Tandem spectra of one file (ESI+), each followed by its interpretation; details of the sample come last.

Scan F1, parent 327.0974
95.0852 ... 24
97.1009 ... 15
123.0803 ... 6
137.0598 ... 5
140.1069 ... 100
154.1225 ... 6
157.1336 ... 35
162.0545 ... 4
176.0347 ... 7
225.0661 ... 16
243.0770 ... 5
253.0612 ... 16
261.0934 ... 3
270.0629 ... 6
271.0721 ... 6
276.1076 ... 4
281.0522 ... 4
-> Small ions: 123.0803 C8H11O+, 97.1009 C7H13+, 95.0852 C7H11+. tR 310 s.

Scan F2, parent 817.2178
119.0493 ... 4 C8H7O+
147.0441 ... 10 C9H7O2+
175.0392 ... 40 C10H7O3+
207.0656 ... 100 C11H11O4+
329.0656 ... 64 C17H13O7+
577.1830 ... 3
-> Tentatively 7-O-(6-sinapoylglucosyl)isoorientin, COc1cc(C=CC(=O)OCC2OC(Oc3cc4oc(-c5ccc(O)c(O)c5)cc(=O)c4c(O)c3C3OC(CO)C(O)C(O)C3O)C(O)C(O)C2O)cc(OC)c1O or a related isomer (C38H40O20, [M+H]+). Confidence 0.52. tR 310 s.
Chance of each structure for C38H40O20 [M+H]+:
7-O-(6-sinapoylglucosyl)isoorientin, COc1cc(C=CC(=O)OCC2OC(Oc3cc4oc(-c5ccc(O)c(O)c5)cc(=O)c4c(O)c3C3OC(CO)C(O)C(O)C3O)C(O)C(O)C2O)cc(OC)c1O 0.07
COc1cc(C=CC(=O)OCC2OC(OC3C(c4c(O)cc5oc(-c6ccc(O)c(O)c6)cc(=O)c5c4O)OC(CO)C(O)C3O)C(O)C(O)C2O)cc(OC)c1O (in silico) 0.05
not listed 0.88

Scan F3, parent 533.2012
85.0281 ... 13 C4H5O2+
107.0488 ... 13 C7H7O+
129.0695 ... 4
133.0645 ... 5 C9H9O+
161.0596 ... 16 C10H9O2+
167.0701 ... 100 C9H11O3+
175.0754 ... 51 C11H11O2+
187.0754 ... 24 C12H11O2+
191.0702 ... 13 C11H11O3+
193.0858 ... 17 C11H13O3+
199.0753 ... 12 C13H11O2+
233.0961 ... 4 C17H13O+
261.0912 ... 10 C18H13O2+
281.1180 ... 15
289.0867 ... 10
293.1178 ... 6 C19H17O3+
309.1129 ... 15
321.1124 ... 14 C20H17O4+
322.1199 ... 4
326.1153 ... 4
341.1386 ... 9 C20H21O5+
353.1390 ... 7 C21H21O5+
-> Tentatively COc1cc(C2Oc3c(OC)cc(C=CCO)cc3C2COC2OC(CO)C(O)C(O)C2O)cc(OC)c1O or a related isomer (C27H34O12, [M+H-H2O]+). Confidence 0.51. tR 313 s.

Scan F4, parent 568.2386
85.0281 ... 8 C4H5O2+
133.0644 ... 4
137.0589 ... 7 C8H9O2+
147.0803 ... 4
161.0595 ... 12 C10H9O2+
163.0754 ... 3
167.0701 ... 62 C9H11O3+
173.0600 ... 6 C11H9O2+
175.0753 ... 100 C11H11O2+
187.0751 ... 14 C12H11O2+
189.0907 ... 5 C12H13O2+
191.0694 ... 7 C11H11O3+
193.0857 ... 53 C11H13O3+
199.0751 ... 6 C13H11O2+
205.0859 ... 7 C12H13O3+
249.0907 ... 4
277.0855 ... 3
281.1170 ... 7 C18H17O3+
309.1123 ... 12 C19H17O4+
321.1123 ... 7
341.1374 ... 10 C20H21O5+
353.1377 ... 8
-> Tentatively COc1cc(C2Oc3c(OC)cc(C=CCO)cc3C2COC2OC(CO)C(O)C(O)C2O)cc(OC)c1O or a related isomer (C27H34O12, [M+NH4]+). Class: 2-arylbenzofuran flavonoids. Confidence 0.52. tR 314 s.

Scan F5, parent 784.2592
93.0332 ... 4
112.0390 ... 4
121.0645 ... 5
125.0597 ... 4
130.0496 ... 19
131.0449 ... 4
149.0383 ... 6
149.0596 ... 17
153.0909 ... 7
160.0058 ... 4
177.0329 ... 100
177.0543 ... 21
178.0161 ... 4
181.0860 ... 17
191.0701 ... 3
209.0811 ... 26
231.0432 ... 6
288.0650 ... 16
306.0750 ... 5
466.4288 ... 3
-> Small ions: 153.0909 C9H13O2+, 130.0496 C5H8NO3+. tR 314 s.

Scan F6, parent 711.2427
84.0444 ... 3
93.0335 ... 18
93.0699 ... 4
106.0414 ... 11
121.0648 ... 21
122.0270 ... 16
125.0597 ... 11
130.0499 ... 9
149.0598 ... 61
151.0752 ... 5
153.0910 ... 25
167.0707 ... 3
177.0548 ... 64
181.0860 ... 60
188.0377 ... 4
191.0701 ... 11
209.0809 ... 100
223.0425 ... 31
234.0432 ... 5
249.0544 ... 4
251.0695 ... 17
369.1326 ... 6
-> Small ions: 153.0910 C9H13O2+, 130.0499 C5H8NO3+, 125.0597 C7H9O2+, 121.0648 C8H9O+, 93.0335 C6H5O+. tR 315 s.

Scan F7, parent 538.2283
85.0279 ... 10 C4H5O2+
112.8787 ... 5
131.0491 ... 11 C9H7O+
137.0596 ... 92 C8H9O2+
161.0597 ... 12 C10H9O2+
163.0752 ... 32 C10H11O2+
175.0756 ... 100 C11H11O2+
187.0742 ... 10 C12H11O2+
199.0753 ... 9 C13H11O2+
251.1059 ... 14 C17H15O2+
279.1016 ... 17 C18H15O3+
291.1019 ... 15 C19H15O3+
311.1287 ... 16
323.1275 ... 8
375.9489 ... 5
-> Tentatively COc1cc(C2Oc3c(OC)cc(C=CCO)cc3C2COC2OC(CO)C(O)C(O)C2O)ccc1O or a related isomer (C26H32O11, [M+NH4]+). Confidence 0.52. tR 318 s.
Chance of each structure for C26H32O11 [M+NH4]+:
Dehydrodiconiferyl alcohol 4-O-beta-D-glucopyranoside, COc1cc(C2Oc3c(OC)cc(C=CCO)cc3C2CO)ccc1OC1OC(CO)C(O)C(O)C1O 0.30
COc1cc(C2Oc3c(OC)cc(C=CCO)cc3C2COC2OC(CO)C(O)C(O)C2O)ccc1O 0.05
COc1cc(C2Oc3c(OC)cc(C=CCOC4OC(CO)C(O)C(O)C4O)cc3C2CO)ccc1O 0.05
not listed 0.60

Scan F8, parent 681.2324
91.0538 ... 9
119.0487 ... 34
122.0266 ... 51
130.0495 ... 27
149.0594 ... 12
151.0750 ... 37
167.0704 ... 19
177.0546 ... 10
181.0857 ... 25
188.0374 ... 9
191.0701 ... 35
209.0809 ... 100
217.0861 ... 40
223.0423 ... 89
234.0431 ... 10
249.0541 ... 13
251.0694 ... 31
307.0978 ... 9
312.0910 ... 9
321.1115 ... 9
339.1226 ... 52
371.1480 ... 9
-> Small ions: 167.0704 C9H11O3+, 130.0495 C5H8NO3+, 91.0538 C7H7+. tR 318 s.

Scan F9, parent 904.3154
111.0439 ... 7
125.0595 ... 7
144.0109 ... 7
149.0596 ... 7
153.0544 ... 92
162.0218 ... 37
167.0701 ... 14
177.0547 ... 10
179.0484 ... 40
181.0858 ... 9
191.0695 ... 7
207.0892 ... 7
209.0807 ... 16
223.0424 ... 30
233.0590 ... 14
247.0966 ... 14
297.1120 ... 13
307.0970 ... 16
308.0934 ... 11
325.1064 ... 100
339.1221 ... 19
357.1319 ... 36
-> Small ions: 167.0701 C9H11O3+, 153.0544 C8H9O3+, 125.0595 C7H9O2+, 111.0439 C6H7O2+. tR 319 s.

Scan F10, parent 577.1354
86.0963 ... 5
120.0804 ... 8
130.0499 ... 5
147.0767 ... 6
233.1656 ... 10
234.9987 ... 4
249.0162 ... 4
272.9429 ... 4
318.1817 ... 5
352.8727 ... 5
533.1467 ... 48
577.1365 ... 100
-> Small ions: 147.0767 C5H11N2O3+, 130.0499 C5H8NO3+, 120.0804 C8H10N+, 86.0963 C5H12N+. Possible markers: 120.0804 (phenylalanine immonium). tR 320 s.

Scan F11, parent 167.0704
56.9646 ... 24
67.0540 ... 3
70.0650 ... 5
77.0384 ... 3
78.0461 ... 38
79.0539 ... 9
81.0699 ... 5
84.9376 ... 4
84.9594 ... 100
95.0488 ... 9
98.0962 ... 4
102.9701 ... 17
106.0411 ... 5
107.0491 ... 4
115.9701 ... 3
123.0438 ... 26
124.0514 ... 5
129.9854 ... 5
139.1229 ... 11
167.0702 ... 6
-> Probably not a sample metabolite as such: calcium adduct ion, CaC3H15N2O3+. Confidence 0.54. tR 320 s.

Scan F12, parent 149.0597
65.0384 ... 57 C5H5+ loss of C4H4O2
71.9291 ... 100
72.9369 ... 31
77.0383 ... 9 C6H5+ loss of C3H4O2
78.0462 ... 56 C6H6+•
79.0544 ... 6 C6H7+ loss of C3H2O2
89.9396 ... 44
90.9475 ... 15
91.0539 ... 50 C7H7+ loss of C2H2O2
93.0333 ... 10 C6H5O+ loss of C3H4O
93.0699 ... 9 C7H9+ loss of C2O2
95.0489 ... 46 C6H7O+ loss of C3H2O
103.0539 ... 75 C8H7+ loss of CH2O2
106.0410 ... 26 C7H6O+•
107.9502 ... 65
111.0439 ... 7 C6H7O2+ loss of C3H2
121.0284 ... 7 C7H5O2+ loss of C2H4
121.0644 ... 11 C8H9O+ loss of CO
125.9610 ... 5
130.9660 ... 10
131.0490 ... 14 C9H7O+ loss of H2O
134.0364 ... 6
-> Best ion formula, uncertain: C9H9O2+. Confidence 0.63. tR 321 s.
Chance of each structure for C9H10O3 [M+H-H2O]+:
2-Ethoxybenzoic acid, CCOc1ccccc1C(=O)O 0.30
not listed 0.70

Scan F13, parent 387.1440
133.0651 ... 14 C9H9O+
137.0597 ... 52 C8H9O2+
153.0551 ... 9 C8H9O3+
157.0654 ... 9 C11H9O+
161.0595 ... 17 C10H9O2+
163.0753 ... 27 C10H11O2+
167.0703 ... 100 C9H11O3+
181.0495 ... 16 C9H9O4+
189.0549 ... 16 C11H9O3+
193.0856 ... 18 C11H13O3+
207.0653 ... 54 C11H11O4+
215.0703 ... 20 C13H11O3+
219.0811 ... 14
221.0959 ... 9 C16H13O+
235.0753 ... 9 C16H11O2+
236.0842 ... 9
247.0752 ... 22
248.0823 ... 10 C17H12O2+•
249.0911 ... 21 C17H13O2+
264.0791 ... 26
279.1030 ... 15
307.0974 ... 15
-> Best ion formula, uncertain: C21H23O7+. Confidence 0.80. tR 322 s.
Chance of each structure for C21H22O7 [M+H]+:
COc1cc(C2Oc3c(OC)cc(C=CC=O)cc3C2CO)cc(OC)c1O 0.20
not listed 0.80

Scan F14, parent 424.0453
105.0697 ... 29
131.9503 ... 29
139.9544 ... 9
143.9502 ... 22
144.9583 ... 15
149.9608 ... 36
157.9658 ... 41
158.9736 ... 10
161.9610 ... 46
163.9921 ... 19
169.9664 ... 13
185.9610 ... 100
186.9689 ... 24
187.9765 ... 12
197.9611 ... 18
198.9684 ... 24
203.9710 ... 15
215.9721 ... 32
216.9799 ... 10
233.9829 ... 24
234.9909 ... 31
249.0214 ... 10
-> Reads as inorganic or metal-containing ion. Confidence 0.80. tR 322 s.

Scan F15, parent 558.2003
93.0332 ... 16 C6H5O+
106.0409 ... 8
121.0648 ... 15 C8H9O+
125.0596 ... 9 C7H9O2+
149.0597 ... 49 C9H9O2+
151.0744 ... 7 C9H11O2+
153.0910 ... 20 C9H13O2+
167.0697 ... 6 C9H11O3+
177.0546 ... 55 C10H9O3+
181.0861 ... 56 C10H13O3+
197.0802 ... 8 C10H13O4+
209.0810 ... 100 C11H13O4+
295.0981 ... 6
446.9128 ... 5
-> C25H36NO11S+; most likely C25H32O11S as [M+NH4]+. No structure assigned. Confidence 0.82. tR 322 s.

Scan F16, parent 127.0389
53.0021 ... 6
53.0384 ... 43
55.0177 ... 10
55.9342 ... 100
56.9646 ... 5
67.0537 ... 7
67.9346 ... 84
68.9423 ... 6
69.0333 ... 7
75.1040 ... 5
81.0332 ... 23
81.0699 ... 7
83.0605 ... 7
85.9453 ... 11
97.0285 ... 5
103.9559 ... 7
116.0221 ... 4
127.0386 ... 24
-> Composition C6H7O3+; not identified further. Much of the strong signal is not assigned to this ion. tR 323 s.

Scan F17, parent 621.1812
83.0490 ... 6 C5H7O+
111.0437 ... 3
129.0547 ... 7 C6H9O3+
207.0657 ... 3
214.7483 ... 3
271.0605 ... 21 C15H11O5+
283.0605 ... 23 C16H11O5+
295.0603 ... 18 C17H11O5+
313.0709 ... 100 C17H13O6+
323.0897 ... 4
325.0692 ... 5 C18H13O6+
337.0705 ... 33 C19H13O6+
343.0810 ... 9 C18H15O7+
351.0859 ... 8 C20H15O6+
367.0805 ... 22 C20H15O7+
379.0810 ... 18 C21H15O7+
397.0916 ... 50 C21H17O8+
415.1021 ... 50 C21H19O9+
433.1123 ... 33 C21H21O10+
462.2029 ... 3
602.5073 ... 3
-> Tentatively CC(=O)OC1C(OC2C(c3c(O)cc4oc(-c5ccc(O)cc5)cc(=O)c4c3O)OC(CO)C(O)C2O)OC(C)C(O)C1O or a related isomer (C29H32O15, [M+H]+). Confidence 0.52. tR 324 s.

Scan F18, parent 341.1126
96.0441 ... 23 C5H6NO+
122.0234 ... 12 C6H4NO2+
133.0282 ... 11 C8H5O2+
137.0594 ... 34 C8H9O2+
148.0390 ... 15 C8H6NO2+
149.0426 ... 12
154.1223 ... 11
163.0752 ... 19 C10H11O2+
177.0537 ... 11 C10H9O3+
211.0783 ... 10
237.0658 ... 12 C14H9N2O2+
238.0700 ... 12 C11H12NO5+
239.0774 ... 15
243.0652 ... 10 C14H11O4+ loss of C4H6N2O
257.0829 ... 10
267.0682 ... 16
271.0608 ... 16
284.0724 ... 11
285.0777 ... 9
295.0704 ... 60 C16H11N2O4+ loss of C2H6O
299.0922 ... 19
313.0822 ... 100 C16H13N2O5+ loss of C2H4
-> Best ion formula, uncertain: C18H17N2O5+. Confidence 0.56. tR 328 s.

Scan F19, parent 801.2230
119.0488 ... 4 C8H7O+
147.0437 ... 10 C9H7O2+
175.0390 ... 44 C10H7O3+
207.0651 ... 100 C11H11O4+
207.0881 ... 3
295.0616 ... 4
325.0710 ... 29 C18H13O6+
337.0711 ... 22 C19H13O6+
355.0810 ... 15 C19H15O7+
379.0816 ... 24 C21H15O7+
391.0817 ... 8 C22H15O7+
403.0818 ... 12 C23H15O7+
409.0941 ... 4
421.0915 ... 11 C23H17O8+
439.1024 ... 6 C23H19O9+
457.1129 ... 4 C23H21O10+
-> Tentatively COc1cc(C=CC(=O)OC2C(c3c(O)c(C4OC(CO)C(O)C(O)C4O)c4oc(-c5ccc(O)cc5)cc(=O)c4c3O)OC(CO)C(O)C2O)cc(OC)c1O or a related isomer (C38H40O19, [M+H]+). Confidence 0.52. tR 333 s.
Chance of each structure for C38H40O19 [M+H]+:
COc1cc(C=CC(=O)OC2C(c3c(O)c(C4OC(CO)C(O)C(O)C4O)c(O)c4c(=O)cc(-c5ccc(O)cc5)oc34)OC(CO)C(O)C2O)cc(OC)c1O 0.30
COc1cc(C=CC(=O)OC2C(c3c(O)c(C4OC(CO)C(O)C(O)C4O)c4oc(-c5ccc(O)cc5)cc(=O)c4c3O)OC(CO)C(O)C2O)cc(OC)c1O 0.25
not listed 0.45

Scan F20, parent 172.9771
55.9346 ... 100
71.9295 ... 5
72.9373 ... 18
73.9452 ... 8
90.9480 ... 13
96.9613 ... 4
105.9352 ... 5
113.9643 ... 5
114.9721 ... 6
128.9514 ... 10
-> Reads as inorganic or metal-containing ion. Confidence 0.80. tR 334 s.

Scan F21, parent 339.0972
96.0442 ... 100 C5H6NO+
122.0234 ... 57 C6H4NO2+
124.0755 ... 33
148.0391 ... 58 C8H6NO2+
209.0708 ... 71 C13H9N2O+
210.0548 ... 24 C13H8NO2+
221.0708 ... 26 C14H9N2O+
227.0814 ... 27 C13H11N2O2+
233.0318 ... 24 C11H7NO5+•
237.0657 ... 70 C14H9N2O2+
238.0495 ... 47 C14H8NO3+
238.0741 ... 22 C14H10N2O2+•
241.0608 ... 30 C13H9N2O3+ loss of C5H6O2
254.0684 ... 23 C14H10N2O3+•
255.0762 ... 47 C14H11N2O3+ loss of C4H4O2
265.0605 ... 74 C15H9N2O3+ loss of C3H6O2
268.0481 ... 25 C14H8N2O4+•
269.0556 ... 55 C14H9N2O4+ loss of C4H6O
282.0633 ... 25 C15H10N2O4+•
283.0714 ... 40 C15H11N2O4+ loss of C3H4O
293.0557 ... 61 C16H9N2O4+ loss of C2H6O
297.0869 ... 48 C16H13N2O4+ loss of C2H2O
-> C18H15N2O5+; most likely C18H14N2O5 as [M+H]+. No structure assigned. Confidence 0.72. tR 338 s.

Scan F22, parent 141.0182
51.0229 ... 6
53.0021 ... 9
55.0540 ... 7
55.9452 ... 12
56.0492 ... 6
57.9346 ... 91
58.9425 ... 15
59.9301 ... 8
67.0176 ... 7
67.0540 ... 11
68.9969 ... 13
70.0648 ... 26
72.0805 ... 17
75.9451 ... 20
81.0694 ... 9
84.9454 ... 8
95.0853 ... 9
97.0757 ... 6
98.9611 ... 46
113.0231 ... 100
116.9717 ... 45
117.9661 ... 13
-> Neutral losses: CO to 113.0231. Small ions: 113.0231 C5H5O3+, 67.0176 C4H3O+, 51.0229 C4H3+. tR 339 s.

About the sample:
Sample origin: Piper
Mass spectrometer: Orbitrap ID-X
Preparation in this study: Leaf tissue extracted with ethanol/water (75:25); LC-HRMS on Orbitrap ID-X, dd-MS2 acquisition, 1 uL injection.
Sample: extract: ethanol/water 75:25; material: leaf; method: LC-HRMS Orbitrap ID-X, dd-MS2, 1 uL injection
Project: Piper Plants LC-HRMS Screening
